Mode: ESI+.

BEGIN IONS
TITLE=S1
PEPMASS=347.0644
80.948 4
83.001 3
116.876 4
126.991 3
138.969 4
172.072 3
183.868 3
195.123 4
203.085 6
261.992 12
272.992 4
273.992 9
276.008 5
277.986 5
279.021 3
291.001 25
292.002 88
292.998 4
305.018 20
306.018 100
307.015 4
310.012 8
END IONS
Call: Losses from the precursor: C3H6 to 305.018, C4H8 to 291.001. Elutes at 2.0 min. CE 21.

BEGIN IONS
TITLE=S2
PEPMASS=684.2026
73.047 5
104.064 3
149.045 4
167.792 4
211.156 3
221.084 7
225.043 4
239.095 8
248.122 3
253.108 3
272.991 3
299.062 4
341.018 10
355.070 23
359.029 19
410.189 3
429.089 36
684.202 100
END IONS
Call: Reads as siloxane background ion. Confidence 0.95. Elutes at 2.1 min. CE 21.

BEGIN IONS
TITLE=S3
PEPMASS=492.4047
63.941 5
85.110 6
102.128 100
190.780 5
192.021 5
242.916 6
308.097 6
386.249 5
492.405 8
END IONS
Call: Best ion formula, uncertain: C30H54NO4+. A better scan would help confirm this. Confidence 0.80. Elutes at 2.1 min. CE 21.

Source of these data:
Sample origin: Homo sapiens; human cytomegalovirus
MS platform: Thermo Orbitrap Exploris 240
Strain: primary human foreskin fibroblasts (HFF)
Material: cultured primary fibroblast cells
Method: positive mode, reversed phase C18
Time: 72 hours post infection
Treatment: HCMV infection with vehicle (water)
Run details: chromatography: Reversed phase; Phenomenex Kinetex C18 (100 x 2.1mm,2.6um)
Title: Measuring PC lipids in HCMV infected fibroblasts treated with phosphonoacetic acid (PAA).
